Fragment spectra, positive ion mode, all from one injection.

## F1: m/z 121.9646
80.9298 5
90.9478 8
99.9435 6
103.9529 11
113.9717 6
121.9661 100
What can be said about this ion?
Reads as inorganic or metal-containing ion. (p = 0.65). tR 509 s.

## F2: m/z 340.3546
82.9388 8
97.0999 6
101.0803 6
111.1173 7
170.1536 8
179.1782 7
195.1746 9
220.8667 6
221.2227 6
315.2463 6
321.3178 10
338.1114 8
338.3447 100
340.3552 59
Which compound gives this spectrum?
Unassigned. tR 522 s.

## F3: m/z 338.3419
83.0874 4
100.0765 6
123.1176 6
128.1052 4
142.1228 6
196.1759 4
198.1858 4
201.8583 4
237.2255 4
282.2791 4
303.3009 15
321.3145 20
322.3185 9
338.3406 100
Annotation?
Likely the lipid FA 22:1 amide (C22H43NO, [M+H]+). tR 490 s.

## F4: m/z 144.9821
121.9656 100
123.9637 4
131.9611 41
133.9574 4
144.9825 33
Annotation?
Reads as inorganic or metal-containing ion. (p = 0.80). tR 526 s.

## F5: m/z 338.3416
83.0864 3 C6H11+
97.1019 5 C7H13+
100.0746 3 C5H10NO+
114.0914 3 C6H12NO+
125.1326 3 C9H17+
139.1115 3 C9H15O+
142.1216 3 C8H16NO+
149.1315 3 C11H17+
156.1389 3 C9H18NO+
170.1509 3
303.3036 6 C22H39+ loss of H2O + NH3
321.3160 16 C22H41O+ loss of NH3
322.3238 3
338.3421 100 precursor
Identity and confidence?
Tentatively the lipid FA 22:1 amide (C22H43NO, [M+H]+). (p = 0.50). tR 491 s.

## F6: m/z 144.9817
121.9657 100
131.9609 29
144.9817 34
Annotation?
Reads as inorganic or metal-containing ion. (p = 0.80). tR 486 s.

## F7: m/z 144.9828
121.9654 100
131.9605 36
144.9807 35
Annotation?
Reads as inorganic or metal-containing ion. (p = 0.80). tR 484 s.

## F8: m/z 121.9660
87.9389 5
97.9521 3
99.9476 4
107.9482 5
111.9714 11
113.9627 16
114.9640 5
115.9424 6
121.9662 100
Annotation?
Reads as inorganic or metal-containing ion. (p = 0.65). tR 502 s.

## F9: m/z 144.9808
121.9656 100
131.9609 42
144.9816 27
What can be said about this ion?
Reads as inorganic or metal-containing ion. (p = 0.80). tR 505 s.

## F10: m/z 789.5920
124.9981 3
184.0730 100 C5H15NO4P+
185.0756 4
787.6746 5
What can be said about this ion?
Likely formula C46H81N2O6P ([M+H]+, ion C46H82N2O6P+). Likely class: Sphingolipids. (p = 0.87). tR 512 s.

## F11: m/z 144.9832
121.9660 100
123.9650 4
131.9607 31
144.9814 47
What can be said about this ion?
Likely chromium adduct ion: CrC2H7NO3+. This scan alone may not settle the call. (p = 0.83). tR 479 s.

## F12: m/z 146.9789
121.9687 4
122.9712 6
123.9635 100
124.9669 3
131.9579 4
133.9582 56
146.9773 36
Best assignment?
Reads as inorganic or metal-containing ion. (p = 0.80). tR 474 s.

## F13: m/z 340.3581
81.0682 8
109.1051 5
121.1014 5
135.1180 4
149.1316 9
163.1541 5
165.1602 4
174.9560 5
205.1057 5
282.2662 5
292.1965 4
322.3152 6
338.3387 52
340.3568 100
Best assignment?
Tentative composition C22H46NO+. This scan alone may not settle the call. tR 522 s.

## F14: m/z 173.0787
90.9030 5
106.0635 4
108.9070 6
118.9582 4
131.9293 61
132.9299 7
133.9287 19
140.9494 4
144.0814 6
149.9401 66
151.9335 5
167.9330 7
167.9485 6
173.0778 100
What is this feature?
Reads as inorganic or metal-containing ion. (p = 0.80). tR 482 s.

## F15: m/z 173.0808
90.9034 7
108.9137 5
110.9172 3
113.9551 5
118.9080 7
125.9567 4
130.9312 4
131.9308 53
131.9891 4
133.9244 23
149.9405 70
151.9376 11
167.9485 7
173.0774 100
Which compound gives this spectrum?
Reads as inorganic or metal-containing ion. (p = 0.80). tR 479 s.

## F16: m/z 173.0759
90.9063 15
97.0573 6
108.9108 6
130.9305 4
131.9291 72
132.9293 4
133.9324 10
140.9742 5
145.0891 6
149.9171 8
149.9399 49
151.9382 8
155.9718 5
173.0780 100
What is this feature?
Reads as inorganic or metal-containing ion. (p = 0.80). tR 476 s.

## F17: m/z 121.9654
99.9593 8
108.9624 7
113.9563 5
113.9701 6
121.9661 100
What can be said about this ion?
Reads as inorganic or metal-containing ion. (p = 0.65). tR 501 s.

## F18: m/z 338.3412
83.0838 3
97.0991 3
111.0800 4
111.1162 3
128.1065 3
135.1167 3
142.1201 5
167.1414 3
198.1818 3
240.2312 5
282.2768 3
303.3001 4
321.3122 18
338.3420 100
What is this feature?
Ion formula C22H44NO+; adduct and structure open. tR 491 s.

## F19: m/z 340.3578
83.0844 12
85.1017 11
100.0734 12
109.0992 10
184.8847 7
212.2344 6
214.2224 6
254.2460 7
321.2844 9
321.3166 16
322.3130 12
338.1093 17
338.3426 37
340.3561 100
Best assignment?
Tentative composition C22H46NO+. tR 526 s.

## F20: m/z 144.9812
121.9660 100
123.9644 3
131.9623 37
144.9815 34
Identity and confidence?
Reads as inorganic or metal-containing ion. (p = 0.80). tR 477 s.

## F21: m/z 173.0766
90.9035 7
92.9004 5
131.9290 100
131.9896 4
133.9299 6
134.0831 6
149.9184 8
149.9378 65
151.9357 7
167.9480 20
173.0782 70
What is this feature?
Reads as inorganic or metal-containing ion. (p = 0.80). tR 481 s.

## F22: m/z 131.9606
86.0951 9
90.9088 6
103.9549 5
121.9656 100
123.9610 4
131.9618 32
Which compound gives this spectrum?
Reads as inorganic or metal-containing ion. This scan alone may not settle the call. (p = 0.78). tR 507 s.

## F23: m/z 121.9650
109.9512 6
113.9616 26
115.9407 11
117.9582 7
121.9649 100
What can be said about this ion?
Reads as inorganic or metal-containing ion. (p = 0.65). tR 490 s.

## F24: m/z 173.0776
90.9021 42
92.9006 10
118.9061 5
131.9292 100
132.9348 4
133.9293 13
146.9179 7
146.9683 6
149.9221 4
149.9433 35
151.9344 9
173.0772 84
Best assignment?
Reads as inorganic or metal-containing ion. (p = 0.80). tR 477 s.

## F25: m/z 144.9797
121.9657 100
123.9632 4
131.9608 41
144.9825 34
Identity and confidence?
Reads as inorganic or metal-containing ion. (p = 0.80). tR 506 s.

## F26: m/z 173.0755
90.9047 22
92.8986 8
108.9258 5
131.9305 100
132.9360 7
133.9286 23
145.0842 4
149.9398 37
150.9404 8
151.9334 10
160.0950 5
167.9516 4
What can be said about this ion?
Reads as inorganic or metal-containing ion. (p = 0.80). tR 474 s.

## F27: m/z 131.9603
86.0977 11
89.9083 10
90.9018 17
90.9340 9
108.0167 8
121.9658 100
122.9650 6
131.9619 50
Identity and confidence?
Reads as inorganic or metal-containing ion. (p = 0.80). tR 509 s.

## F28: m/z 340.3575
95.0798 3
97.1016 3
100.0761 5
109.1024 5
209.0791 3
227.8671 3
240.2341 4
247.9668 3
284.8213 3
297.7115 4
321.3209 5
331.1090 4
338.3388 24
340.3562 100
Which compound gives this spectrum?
Tentative composition C22H46NO+. This scan alone may not settle the call. tR 524 s.

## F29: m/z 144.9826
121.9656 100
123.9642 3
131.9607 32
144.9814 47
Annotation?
Reads as inorganic or metal-containing ion. (p = 0.80). tR 504 s.
